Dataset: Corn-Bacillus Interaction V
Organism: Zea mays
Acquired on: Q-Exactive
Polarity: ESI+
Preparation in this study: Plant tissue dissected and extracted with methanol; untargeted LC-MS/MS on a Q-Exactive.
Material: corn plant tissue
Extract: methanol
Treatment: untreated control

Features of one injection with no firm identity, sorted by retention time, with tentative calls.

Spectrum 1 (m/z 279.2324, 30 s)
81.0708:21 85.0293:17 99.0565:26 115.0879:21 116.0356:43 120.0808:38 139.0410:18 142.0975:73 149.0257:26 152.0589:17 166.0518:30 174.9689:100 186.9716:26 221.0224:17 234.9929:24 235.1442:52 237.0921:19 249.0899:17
Low-mass fragments fit 85.0293 C4H5O2+, 81.0708 C6H9+. No formula scored well. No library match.

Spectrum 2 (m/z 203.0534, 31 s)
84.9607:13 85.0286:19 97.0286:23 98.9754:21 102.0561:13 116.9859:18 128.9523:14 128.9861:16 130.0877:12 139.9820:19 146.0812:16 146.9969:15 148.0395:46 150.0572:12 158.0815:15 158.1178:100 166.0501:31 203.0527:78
Low-mass fragments fit 85.0286 C4H5O2+. No formula scored well. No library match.

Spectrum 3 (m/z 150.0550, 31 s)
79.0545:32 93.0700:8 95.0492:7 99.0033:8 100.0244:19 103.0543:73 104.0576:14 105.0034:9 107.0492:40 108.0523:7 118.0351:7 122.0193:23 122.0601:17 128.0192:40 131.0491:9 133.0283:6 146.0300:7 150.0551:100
The ion is C8H8NO2+.

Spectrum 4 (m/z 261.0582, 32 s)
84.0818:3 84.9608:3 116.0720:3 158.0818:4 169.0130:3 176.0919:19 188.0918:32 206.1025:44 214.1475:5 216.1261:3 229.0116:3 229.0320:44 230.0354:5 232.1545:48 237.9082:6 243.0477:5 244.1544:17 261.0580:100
Likely formula C8H14O8 ([M+Na]+, ion C8H14NaO8+). Much of the strong signal is not assigned to this ion.

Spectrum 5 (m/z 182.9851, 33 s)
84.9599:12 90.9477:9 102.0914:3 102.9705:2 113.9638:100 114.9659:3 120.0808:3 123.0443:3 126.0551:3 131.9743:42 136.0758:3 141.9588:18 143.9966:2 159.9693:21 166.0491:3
Reads as inorganic or metal-containing ion.

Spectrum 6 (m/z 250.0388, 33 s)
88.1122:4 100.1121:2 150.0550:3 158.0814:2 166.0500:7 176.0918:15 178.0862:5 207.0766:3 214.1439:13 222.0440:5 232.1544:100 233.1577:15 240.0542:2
Likely calcium adduct ion: CaC10H12NO4+. This scan alone may not settle the call.

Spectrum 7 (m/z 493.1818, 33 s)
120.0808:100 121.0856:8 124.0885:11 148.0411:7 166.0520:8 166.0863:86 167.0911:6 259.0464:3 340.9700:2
Low-mass fragments fit 120.0808 C8H10N+. Formula candidates: C23H29N2O10+ 0.14. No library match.

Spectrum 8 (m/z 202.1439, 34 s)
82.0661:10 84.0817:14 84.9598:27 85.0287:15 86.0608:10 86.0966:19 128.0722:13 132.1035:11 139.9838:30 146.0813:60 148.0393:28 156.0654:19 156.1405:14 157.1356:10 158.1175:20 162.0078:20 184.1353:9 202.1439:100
The ion is C10H20NO3+. This scan alone may not settle the call.

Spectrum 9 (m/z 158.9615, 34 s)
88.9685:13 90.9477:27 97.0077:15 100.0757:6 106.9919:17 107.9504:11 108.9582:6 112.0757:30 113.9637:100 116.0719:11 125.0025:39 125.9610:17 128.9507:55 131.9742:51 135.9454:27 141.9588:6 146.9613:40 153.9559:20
Reads as inorganic or metal-containing ion.

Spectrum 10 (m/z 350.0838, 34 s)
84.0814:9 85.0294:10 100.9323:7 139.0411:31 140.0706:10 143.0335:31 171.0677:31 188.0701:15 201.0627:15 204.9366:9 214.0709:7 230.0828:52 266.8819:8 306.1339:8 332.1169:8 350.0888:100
Low-mass fragments fit 85.0294 C4H5O2+, 84.0814 C5H10N+. Formula candidates: C14H17NNaO8+ 0.10. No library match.

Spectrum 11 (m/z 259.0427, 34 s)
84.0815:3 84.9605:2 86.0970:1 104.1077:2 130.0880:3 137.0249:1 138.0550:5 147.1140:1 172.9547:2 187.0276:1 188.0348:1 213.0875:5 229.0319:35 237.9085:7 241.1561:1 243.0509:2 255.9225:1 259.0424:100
Neutral losses: CH2O to 229.0319. No formula scored well. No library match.

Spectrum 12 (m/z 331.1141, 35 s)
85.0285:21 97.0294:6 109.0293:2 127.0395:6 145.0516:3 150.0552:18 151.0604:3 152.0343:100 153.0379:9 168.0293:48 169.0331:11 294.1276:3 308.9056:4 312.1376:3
Likely formula C13H15NO8 ([M+NH4]+, ion C13H19N2O8+).
Peak assignments: m/z 168.0293 C7H6NO4+ loss of C6H13NO4; m/z 152.0343 C7H6NO3+ loss of C6H13NO5; m/z 150.0552 C8H8NO2+ loss of C5H11NO6; m/z 127.0395 C6H7O3+; m/z 97.0294 C5H5O2+; m/z 85.0285 C4H5O2+

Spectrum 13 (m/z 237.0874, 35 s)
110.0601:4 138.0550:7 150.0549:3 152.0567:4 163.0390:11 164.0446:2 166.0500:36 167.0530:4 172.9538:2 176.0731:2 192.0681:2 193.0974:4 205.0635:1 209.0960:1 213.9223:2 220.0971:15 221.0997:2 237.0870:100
Likely calcium adduct ion: CaC5H17N4O4+.

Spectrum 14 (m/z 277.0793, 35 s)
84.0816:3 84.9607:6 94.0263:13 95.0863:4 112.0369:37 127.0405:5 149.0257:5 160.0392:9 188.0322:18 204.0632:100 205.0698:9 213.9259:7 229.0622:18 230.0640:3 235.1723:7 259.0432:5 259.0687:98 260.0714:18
Neutral losses: H2O to 259.0687. Formula candidates: C11H14N2NaO5+ 0.11. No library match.

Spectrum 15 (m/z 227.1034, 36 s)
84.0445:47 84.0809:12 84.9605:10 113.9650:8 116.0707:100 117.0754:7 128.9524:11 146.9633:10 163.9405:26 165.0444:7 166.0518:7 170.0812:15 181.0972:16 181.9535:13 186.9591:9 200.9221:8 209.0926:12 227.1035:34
[M+H]+ of C10H14N2O4; a weak lead is PyroGlu-Pro, O=C1CCC(C(=O)N2CCCC2C(=O)O)N1 or something close to it. Likely class: Carboxylic acids and derivatives.
Ranked candidates for C10H14N2O4 [M+H]+: PyroGlu-Pro, O=C1CCC(C(=O)N2CCCC2C(=O)O)N1: 20%; CC1=NC(C(=O)N2CCCC2C(=O)O)CO1: 5%; not listed: 75%
Peak assignments: m/z 227.1035 C10H15N2O4+ precursor; m/z 209.0926 C10H13N2O3+ loss of H2O; m/z 181.0972 C9H13N2O2+ loss of CH2O2; m/z 170.0812 C8H12NO3+ loss of C2H3NO; m/z 116.0707 C5H10NO2+ loss of C5H5NO2; m/z 84.0809 C5H10N+ loss of C5H5NO4; m/z 84.0445 C4H6NO+ loss of C6H9NO3

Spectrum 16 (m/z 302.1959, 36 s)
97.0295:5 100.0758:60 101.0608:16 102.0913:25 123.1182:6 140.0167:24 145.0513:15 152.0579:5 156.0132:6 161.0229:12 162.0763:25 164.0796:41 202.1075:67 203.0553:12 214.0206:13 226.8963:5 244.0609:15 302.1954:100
Likely formula C15H27NO5 ([M+H]+, ion C15H28NO5+). This scan alone may not settle the call.
Ranked candidates for C15H27NO5 [M+H]+: CC1(C)CC(O)CC(C)(C)N1CCOC(=O)CCC(=O)O: 42%; not listed: 58%
Peak assignments: m/z 302.1954 C15H28NO5+ precursor; m/z 202.1075 C9H16NO4+ loss of C6H12O; m/z 162.0763 C6H12NO4+ loss of C9H16O; m/z 145.0513 C9H7NO+•; m/z 102.0913 C5H12NO+; m/z 101.0608 C5H9O2+; m/z 100.0758 C5H10NO+; m/z 97.0295 C5H5O2+

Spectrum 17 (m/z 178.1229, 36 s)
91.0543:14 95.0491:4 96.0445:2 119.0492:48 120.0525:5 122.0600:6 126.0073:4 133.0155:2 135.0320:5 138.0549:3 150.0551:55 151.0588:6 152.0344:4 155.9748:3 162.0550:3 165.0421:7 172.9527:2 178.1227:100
Likely formula C11H15NO ([M+H]+, ion C11H16NO+).

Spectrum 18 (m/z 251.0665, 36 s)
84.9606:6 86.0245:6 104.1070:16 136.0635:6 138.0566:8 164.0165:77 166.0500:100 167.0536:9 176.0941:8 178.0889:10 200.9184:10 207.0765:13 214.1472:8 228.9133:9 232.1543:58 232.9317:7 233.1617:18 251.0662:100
Neutral losses: CO2 to 207.0765. Low-mass fragments fit 86.0245 C3H4NO2+. No formula scored well. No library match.

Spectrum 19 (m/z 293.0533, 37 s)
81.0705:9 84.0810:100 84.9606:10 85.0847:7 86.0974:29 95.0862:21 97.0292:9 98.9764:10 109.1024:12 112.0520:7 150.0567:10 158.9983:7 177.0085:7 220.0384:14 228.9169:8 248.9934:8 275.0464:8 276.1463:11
Low-mass fragments fit 97.0292 C5H5O2+, 86.0974 C5H12N+, 84.0810 C5H10N+, 81.0705 C6H9+. No formula scored well. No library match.

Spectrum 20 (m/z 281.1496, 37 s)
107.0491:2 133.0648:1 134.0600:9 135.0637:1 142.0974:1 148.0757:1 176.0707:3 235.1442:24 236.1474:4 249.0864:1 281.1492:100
Tentative composition C14H21N2O4+. Likely class: Carboxylic acids and derivatives.
Ranked candidates for C14H20N2O4 [M+H]+: CCC(C)C(N=Cc1c(CO)cnc(C)c1O)C(=O)O: 17%; Val-Tyr, CC(C)C(N)C(=O)NC(Cc1ccc(O)cc1)C(=O)O: 3%; not listed: 80%
Peak assignments: m/z 281.1492 C14H21N2O4+ precursor; m/z 235.1442 C13H19N2O2+ loss of CH2O2; m/z 176.0707 C10H10NO2+ loss of C4H11NO2; m/z 148.0757 C9H10NO+ loss of C5H11NO3; m/z 134.0600 C8H8NO+ loss of C6H13NO3; m/z 133.0648 C9H9O+ loss of C5H12N2O3; m/z 107.0491 C7H7O+ loss of C7H14N2O3

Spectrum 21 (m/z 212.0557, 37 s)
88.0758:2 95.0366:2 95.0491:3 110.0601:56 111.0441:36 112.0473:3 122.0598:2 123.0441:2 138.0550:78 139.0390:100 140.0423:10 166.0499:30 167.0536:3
Likely DIMBOA, COc1ccc2c(c1)OC(O)C(=O)N2O (C9H9NO5, [M+H]+).
Ranked candidates for C9H9NO5 [M+H]+: DIMBOA, COc1ccc2c(c1)OC(O)C(=O)N2O: 74%; 2,5-dihydroxy-7-methoxy-4H-1,4-benzoxazin-3-one, COc1cc(O)c2c(c1)OC(O)C(=O)N2: 3%; not listed: 23%
Peak assignments: m/z 166.0499 C8H8NO3+ loss of CH2O2; m/z 139.0390 C7H7O3+ loss of C2H3NO2; m/z 138.0550 C7H8NO2+ loss of C2H2O3; m/z 111.0441 C6H7O2+ loss of C3H3NO3; m/z 110.0601 C6H8NO+ loss of C3H2O4

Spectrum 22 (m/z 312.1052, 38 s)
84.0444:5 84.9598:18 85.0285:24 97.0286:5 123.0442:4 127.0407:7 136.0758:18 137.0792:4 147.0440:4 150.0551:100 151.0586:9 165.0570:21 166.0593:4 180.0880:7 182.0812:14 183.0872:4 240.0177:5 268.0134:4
Tentative composition C14H18NO7+.
Peak assignments: m/z 182.0812 C9H12NO3+ loss of C5H6O4; m/z 180.0880 C6H14NO5+ loss of C8H4O2; m/z 165.0570 C12H7N+•; m/z 150.0551 C8H8NO2+ loss of C6H10O5; m/z 147.0440 C9H7O2+ loss of C5H11NO5; m/z 136.0758 C8H10NO+ loss of C6H8O6; m/z 123.0442 C7H7O2+ loss of C7H11NO5; m/z 97.0286 C5H5O2+; m/z 85.0285 C4H5O2+; m/z 84.0444 C4H6NO+

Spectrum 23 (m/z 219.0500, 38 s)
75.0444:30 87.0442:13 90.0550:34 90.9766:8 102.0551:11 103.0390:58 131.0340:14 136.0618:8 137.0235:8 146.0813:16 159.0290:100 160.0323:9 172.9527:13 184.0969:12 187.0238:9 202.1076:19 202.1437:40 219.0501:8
Likely formula C8H10O7 ([M+H]+, ion C8H11O7+). This scan alone may not settle the call.
Peak assignments: m/z 219.0501 C8H11O7+ precursor; m/z 187.0238 C7H7O6+ loss of CH4O; m/z 159.0290 C6H7O5+ loss of C2H4O2; m/z 137.0235 C7H5O3+ loss of CH6O4; m/z 131.0340 C5H7O4+ loss of C3H4O3; m/z 103.0390 C4H7O3+ loss of C4H4O4; m/z 87.0442 C4H7O2+ loss of C4H4O5; m/z 75.0444 C3H7O2+ loss of C5H4O5

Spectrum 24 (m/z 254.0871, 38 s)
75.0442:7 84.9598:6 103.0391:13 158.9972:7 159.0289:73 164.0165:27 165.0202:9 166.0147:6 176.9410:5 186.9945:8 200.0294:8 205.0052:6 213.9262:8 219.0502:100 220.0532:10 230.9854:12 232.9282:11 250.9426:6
Likely formula C8H12O8 ([M+NH4]+, ion C8H16NO8+). This scan alone may not settle the call.
Peak assignments: m/z 219.0502 C8H11O7+ loss of H2O + NH3; m/z 166.0147 C7H4NO4+ loss of CH12O4; m/z 159.0289 C6H7O5+ loss of C2H9NO3; m/z 103.0391 C4H7O3+ loss of C4H9NO5; m/z 75.0442 C3H7O2+ loss of C5H9NO6

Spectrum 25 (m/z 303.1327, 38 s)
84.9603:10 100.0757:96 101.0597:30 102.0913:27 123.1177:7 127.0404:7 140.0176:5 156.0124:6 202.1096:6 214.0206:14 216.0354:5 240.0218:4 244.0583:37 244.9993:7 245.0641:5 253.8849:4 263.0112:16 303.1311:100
Tentative composition C14H20N2NaO4+. Likely class: Carboxylic acids and derivatives. Another ion of the same compound would help confirm this.
Peak assignments: m/z 303.1311 C14H20N2NaO4+ precursor; m/z 244.0583 C11H11NNaO4+ loss of C3H9N; m/z 123.1177 C9H15+ loss of C5H5N2NaO4; m/z 102.0913 C5H12NO+; m/z 101.0597 C5H9O2+; m/z 100.0757 C5H10NO+
